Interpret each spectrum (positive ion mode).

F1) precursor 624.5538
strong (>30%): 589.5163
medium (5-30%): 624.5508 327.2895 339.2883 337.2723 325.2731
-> The ion is C38H74NO5+. This scan alone may not settle the call. Retention time: 8.0 min.

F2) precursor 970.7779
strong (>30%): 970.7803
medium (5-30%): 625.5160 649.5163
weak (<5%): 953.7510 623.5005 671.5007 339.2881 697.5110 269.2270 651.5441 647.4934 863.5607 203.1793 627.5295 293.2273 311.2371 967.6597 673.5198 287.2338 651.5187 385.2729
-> Best ion formula, uncertain: C61H105NNaO6+. This ion alone may not settle the call. Retention time: 10.2 min.
Peak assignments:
- 970.7803 precursor
- 671.5007 C43H68NaO4+
- 649.5163 C41H70NaO4+
- 625.5160 C39H70NaO4+
- 623.5005 C39H68NaO4+
- 339.2881 C19H40NaO3+
- 293.2273 C22H29+
- 269.2270 C20H29+
- 203.1793 C15H23+

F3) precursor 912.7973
strong (>30%): 912.7943
medium (5-30%): 632.6315 591.5300 830.7263 894.8580 630.6143 264.2687
weak (<5%): 895.7625 613.5157 625.5128 565.5185 614.6219 599.5010 615.5254 905.7438 611.5012 627.5355 639.5214 287.2368 589.5121 593.5493 203.1788
-> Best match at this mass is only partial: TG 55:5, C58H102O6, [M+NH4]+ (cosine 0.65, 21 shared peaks). No formula scored well. Retention time: 10.6 min.

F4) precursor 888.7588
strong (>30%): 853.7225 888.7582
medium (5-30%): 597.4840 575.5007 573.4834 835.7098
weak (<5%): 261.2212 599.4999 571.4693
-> The ion is C55H102NO7+. This scan alone may not settle the call. Retention time: 9.1 min.

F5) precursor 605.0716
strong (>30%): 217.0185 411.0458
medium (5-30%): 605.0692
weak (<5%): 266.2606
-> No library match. Ranked ion formulas (unconfirmed): C30H24Cl2NaO8+, score 0.09. Retention time: 8.1 min.

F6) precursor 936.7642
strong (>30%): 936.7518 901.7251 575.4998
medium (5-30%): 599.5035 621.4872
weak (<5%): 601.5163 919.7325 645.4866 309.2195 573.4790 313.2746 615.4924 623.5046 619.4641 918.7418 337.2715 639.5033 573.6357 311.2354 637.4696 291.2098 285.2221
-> Best ion formula, uncertain: C59H102NO7+. Retention time: 9.2 min.
Peak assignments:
- 901.7251 C59H97O6+ loss of H2O + NH3
- 621.4872 C41H65O4+
- 599.5035 C39H67O4+
- 313.2746 C19H37O3+

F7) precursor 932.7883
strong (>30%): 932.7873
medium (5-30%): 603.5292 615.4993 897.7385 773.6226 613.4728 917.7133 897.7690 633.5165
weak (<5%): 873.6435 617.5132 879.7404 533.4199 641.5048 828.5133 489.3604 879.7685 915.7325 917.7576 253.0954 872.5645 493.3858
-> The ion is C57H106NO8+. Retention time: 8.9 min.

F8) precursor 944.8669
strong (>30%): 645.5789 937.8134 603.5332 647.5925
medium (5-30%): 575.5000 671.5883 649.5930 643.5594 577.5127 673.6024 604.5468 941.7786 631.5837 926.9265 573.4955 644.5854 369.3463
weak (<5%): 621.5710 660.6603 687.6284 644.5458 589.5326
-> Best ion formula, uncertain: C60H114NO6+. Retention time: 11.2 min.

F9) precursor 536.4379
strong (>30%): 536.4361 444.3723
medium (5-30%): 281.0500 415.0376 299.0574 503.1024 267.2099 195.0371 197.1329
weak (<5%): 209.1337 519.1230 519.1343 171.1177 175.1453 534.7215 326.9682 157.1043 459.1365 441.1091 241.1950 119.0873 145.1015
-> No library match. No formula scored well. Small ions: 171.1177 C13H15+, 145.1015 C11H13+. Retention time: 10.1 min.

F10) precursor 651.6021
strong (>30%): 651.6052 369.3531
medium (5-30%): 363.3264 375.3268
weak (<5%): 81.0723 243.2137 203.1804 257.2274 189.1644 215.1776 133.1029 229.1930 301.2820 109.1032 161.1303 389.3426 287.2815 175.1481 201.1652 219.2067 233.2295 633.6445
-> A weak lead: CE 18:1, C45H78O2, [M+H]+. Retention time: 11.0 min.
Peak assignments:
- 651.6052 precursor
- 389.3426 C26H45O2+
- 375.3268 C25H43O2+
- 369.3531 C27H45+
- 363.3264 C24H43O2+
- 257.2274 C19H29+
- 203.1804 C15H23+
- 189.1644 C14H21+
- 175.1481 C13H19+

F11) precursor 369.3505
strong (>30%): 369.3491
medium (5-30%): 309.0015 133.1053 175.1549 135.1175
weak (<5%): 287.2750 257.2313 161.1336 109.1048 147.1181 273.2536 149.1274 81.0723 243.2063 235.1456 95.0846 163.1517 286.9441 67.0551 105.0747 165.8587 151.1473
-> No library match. No formula scored well. Small ions: 161.1336 C12H17+, 147.1181 C11H15+, 135.1175 C10H15+, 67.0551 C5H7+. Retention time: 8.6 min.

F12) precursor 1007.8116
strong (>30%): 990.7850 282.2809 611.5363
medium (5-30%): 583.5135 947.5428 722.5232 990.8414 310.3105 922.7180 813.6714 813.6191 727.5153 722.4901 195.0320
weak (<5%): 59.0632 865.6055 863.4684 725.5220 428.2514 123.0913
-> Best ion formula, uncertain: C59H112N2O8P+. Retention time: 8.8 min.
Peak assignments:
- 813.6191 C45H86N2O8P+ loss of C14H26
- 722.5232 C42H75O7P+•
- 310.3105 C20H40NO+
- 282.2809 C18H36NO+
Ranked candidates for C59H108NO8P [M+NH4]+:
- CCCCCC=CCC=CCC=CCC=CCCCC(=O)OC(COC=CCCCCCCCCCCCCCCCC)COP(=O)(O)OCCNC(=O)CCCCCCCCCCCCCCC (27%)
- CCC=CCC=CCC=CCC=CCC=CCCCCCCCCCCCCCCCCCCCCCC(=O)OCC(O)COP(=O)(O)OCCNC(=O)CCCCCCCCCCCCCCC (7%)
- not listed (66%)

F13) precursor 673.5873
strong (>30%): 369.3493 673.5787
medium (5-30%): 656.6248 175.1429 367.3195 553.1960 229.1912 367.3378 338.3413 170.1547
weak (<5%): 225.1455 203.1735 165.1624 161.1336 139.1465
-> Best ion formula, uncertain: C47H77O2+. Retention time: 9.6 min.

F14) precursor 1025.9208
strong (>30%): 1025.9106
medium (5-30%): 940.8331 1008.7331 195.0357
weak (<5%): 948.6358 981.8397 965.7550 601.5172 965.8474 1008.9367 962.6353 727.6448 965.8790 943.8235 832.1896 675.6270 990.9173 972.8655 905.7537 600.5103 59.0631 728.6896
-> Best ion formula, uncertain: C65H121N2O6+. This ion alone may not settle the call. Retention time: 11.3 min.
Peak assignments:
- 965.8790 C63H115NO5+•
- 965.8474 C62H111NO6+•
- 940.8331 C60H110NO6+ loss of C5H11N
- 727.6448 C47H85NO4+•

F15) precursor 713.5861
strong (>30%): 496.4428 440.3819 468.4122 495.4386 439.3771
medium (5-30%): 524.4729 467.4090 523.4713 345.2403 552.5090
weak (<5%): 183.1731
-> The ion is C47H78NaO3+. This ion alone may not settle the call. Some main peaks are unassigned, so the spectrum may be mixed. Retention time: 9.5 min.

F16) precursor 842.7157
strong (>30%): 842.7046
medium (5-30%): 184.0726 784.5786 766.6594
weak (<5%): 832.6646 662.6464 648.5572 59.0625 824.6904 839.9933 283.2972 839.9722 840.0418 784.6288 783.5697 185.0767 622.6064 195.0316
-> Best ion formula, uncertain: C49H98N2O6P+. The selected precursor is its M+1 isotope peak. Retention time: 8.0 min.

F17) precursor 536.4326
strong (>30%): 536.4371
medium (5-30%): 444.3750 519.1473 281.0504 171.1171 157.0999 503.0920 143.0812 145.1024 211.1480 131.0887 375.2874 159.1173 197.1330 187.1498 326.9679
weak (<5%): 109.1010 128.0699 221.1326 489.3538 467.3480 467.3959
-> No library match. No formula scored well. Small ions: 171.1171 C13H15+, 159.1173 C12H15+, 145.1024 C11H13+, 143.0812 C6H11N2O2+, 109.1010 C8H13+. Retention time: 9.6 min.

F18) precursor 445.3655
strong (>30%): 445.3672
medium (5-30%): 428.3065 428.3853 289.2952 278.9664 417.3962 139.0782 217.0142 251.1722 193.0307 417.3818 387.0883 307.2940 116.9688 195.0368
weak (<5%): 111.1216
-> Best ion formula, uncertain: C29H49O3+. This spectrum alone may not be enough to confirm it. Retention time: 8.9 min.

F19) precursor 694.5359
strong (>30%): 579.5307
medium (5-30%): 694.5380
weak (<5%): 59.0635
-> Best ion formula, uncertain: C37H77NO8P+. This ion alone may not settle the call. Retention time: 8.7 min.

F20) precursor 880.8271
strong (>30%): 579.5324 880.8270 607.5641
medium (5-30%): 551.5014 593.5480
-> Best ion formula, uncertain: C55H108NO6+. The selected precursor is its M+2 isotope peak. Retention time: 11.1 min.

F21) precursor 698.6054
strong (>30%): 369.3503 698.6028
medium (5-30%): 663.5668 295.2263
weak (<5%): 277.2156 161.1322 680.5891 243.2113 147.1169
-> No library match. Ranked ion formulas (unconfirmed): C45H80NO4+, score 0.75. If C45H80NO4+: fragments: 369.3503 C27H45+, 295.2263 C18H31O3+. Retention time: 8.6 min.

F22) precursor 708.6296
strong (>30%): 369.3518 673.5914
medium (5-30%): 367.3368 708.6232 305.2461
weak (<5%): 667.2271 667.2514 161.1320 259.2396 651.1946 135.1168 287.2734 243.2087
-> [M+NH4]+ of C47H78O3; a weak lead is CCCc1oc(CCCCCCCCCCC(=O)OC2CCC3(C)C(=CCC4C3CCC3(C)C(C(C)CCCC(C)C)CCC43)C2)c(C)c1C or something close to it. Likely class: Steroids and steroid derivatives. Retention time: 9.5 min.
Peak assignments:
- 708.6232 precursor
- 673.5914 C47H77O2+ loss of H2O + NH3
- 369.3518 C27H45+
- 367.3368 C27H43+

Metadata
Run type: pooled QC
Method: positive ion mode
Project: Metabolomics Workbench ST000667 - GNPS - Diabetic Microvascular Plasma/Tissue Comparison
